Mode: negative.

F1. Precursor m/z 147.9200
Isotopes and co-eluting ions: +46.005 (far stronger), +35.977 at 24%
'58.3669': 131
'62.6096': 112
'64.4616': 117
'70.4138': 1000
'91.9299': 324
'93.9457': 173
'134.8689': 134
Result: Likely inorganic or metal-containing ion. A better scan would help confirm this. RT 8.6 min. CE 21.5.

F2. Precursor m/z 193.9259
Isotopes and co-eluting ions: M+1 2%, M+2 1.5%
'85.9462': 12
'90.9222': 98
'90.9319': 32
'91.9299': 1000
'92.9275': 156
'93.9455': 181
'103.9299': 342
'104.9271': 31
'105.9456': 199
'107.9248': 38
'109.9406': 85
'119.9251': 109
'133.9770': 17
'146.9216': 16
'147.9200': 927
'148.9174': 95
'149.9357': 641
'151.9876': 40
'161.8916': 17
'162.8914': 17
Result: Likely inorganic or metal-containing ion. RT 8.7 min. CE 21.5.

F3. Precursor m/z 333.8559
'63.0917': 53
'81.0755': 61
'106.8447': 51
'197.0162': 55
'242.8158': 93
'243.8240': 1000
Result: Likely inorganic or metal-containing ion. RT 8.7 min. CE 21.5.

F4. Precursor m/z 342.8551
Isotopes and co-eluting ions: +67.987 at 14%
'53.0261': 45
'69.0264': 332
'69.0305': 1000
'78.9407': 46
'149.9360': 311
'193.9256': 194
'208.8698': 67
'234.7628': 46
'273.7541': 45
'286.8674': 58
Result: Likely inorganic or metal-containing ion. A better scan would help confirm this. RT 8.6 min. CE 21.5.

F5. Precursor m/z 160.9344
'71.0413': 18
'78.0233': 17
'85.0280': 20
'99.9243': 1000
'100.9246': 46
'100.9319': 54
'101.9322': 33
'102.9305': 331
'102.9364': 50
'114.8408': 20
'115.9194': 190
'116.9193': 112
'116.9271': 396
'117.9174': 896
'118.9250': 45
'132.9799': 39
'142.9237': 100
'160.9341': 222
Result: Likely inorganic or metal-containing ion. The spectrum may be mixed. RT 8.6 min. CE 21.5.

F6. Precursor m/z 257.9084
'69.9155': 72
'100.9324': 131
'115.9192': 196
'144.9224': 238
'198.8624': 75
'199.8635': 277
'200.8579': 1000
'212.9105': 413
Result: Likely inorganic or metal-containing ion. RT 8.6 min. CE 21.5.

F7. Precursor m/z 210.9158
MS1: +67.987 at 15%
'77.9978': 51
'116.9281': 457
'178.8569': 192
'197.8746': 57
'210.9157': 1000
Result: Likely inorganic or metal-containing ion. RT 8.6 min. CE 21.5.

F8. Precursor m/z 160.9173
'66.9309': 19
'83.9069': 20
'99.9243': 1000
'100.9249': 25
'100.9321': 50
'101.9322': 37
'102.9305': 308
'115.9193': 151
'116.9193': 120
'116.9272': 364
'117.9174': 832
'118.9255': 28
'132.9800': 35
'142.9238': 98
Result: Likely inorganic or metal-containing ion. The spectrum may be mixed. RT 8.6 min. CE 21.5.

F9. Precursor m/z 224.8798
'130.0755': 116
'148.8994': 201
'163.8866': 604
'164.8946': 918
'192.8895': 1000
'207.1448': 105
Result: Likely inorganic or metal-containing ion. RT 8.7 min. CE 21.5.

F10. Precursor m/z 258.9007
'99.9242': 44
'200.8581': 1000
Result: Likely inorganic or metal-containing ion. A better scan would help confirm this. RT 8.7 min. CE 21.5.

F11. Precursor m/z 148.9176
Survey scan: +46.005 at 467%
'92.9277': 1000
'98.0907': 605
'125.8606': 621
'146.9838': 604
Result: Likely inorganic or metal-containing ion. RT 8.7 min. CE 21.5.

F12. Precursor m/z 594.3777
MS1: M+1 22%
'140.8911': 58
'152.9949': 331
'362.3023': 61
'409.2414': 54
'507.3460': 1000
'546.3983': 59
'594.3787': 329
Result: Likely the lipid PS O-23:0 (C29H58NO9P, [M-H]-). RT 8.7 min. CE 21.5.
Assigned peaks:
- 152.9949 C3H6O5P-
- 507.3460 C26H52O7P- (loss of C3H5NO2)
- 594.3787 precursor

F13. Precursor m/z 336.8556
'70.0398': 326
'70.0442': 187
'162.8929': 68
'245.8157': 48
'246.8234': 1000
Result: Likely inorganic or metal-containing ion. RT 8.6 min. CE 21.5.

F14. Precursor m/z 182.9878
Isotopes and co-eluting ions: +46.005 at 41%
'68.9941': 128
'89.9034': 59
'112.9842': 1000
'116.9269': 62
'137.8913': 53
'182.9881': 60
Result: Likely inorganic or metal-containing ion. RT 8.6 min. CE 21.5.

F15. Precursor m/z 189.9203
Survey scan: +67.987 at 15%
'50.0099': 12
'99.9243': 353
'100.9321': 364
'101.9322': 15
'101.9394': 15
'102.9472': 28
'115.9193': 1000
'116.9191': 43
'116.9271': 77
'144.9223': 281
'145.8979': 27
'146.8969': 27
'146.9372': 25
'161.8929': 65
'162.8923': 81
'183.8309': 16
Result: Likely inorganic or metal-containing ion. RT 8.7 min. CE 21.5.

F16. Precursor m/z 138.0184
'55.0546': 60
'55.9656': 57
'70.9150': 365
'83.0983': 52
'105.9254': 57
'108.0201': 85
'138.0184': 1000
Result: Likely inorganic or metal-containing ion. A better scan would help confirm this. RT 8.6 min. CE 21.5.

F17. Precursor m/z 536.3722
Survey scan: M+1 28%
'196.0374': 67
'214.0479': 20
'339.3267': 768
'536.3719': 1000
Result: Tentatively the lipid LPE 22:0 (C27H56NO7P, [M-H]-). RT 8.7 min. CE 21.5.
Assigned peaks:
- 196.0374 C5H11NO5P-
- 339.3267 C22H43O2-
- 536.3719 precursor

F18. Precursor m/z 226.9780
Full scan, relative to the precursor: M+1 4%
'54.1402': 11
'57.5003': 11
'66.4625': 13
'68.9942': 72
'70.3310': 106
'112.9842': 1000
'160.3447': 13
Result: Likely inorganic or metal-containing ion. A better scan would help confirm this. RT 8.7 min. CE 21.5.

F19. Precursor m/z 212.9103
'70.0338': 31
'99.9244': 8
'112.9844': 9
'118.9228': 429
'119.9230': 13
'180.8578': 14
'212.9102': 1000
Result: Likely inorganic or metal-containing ion. RT 8.7 min. CE 21.5.

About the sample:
Organism or sample type: Solanum lycopersicum
Mass spectrometer: Thermo Q Exactive Plus Orbitrap
Method: C30 reversed phase, negative mode
Extract: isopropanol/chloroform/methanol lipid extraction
Material: roots
Treatment: control (no waterlogging)
Strain: Moneymaker
This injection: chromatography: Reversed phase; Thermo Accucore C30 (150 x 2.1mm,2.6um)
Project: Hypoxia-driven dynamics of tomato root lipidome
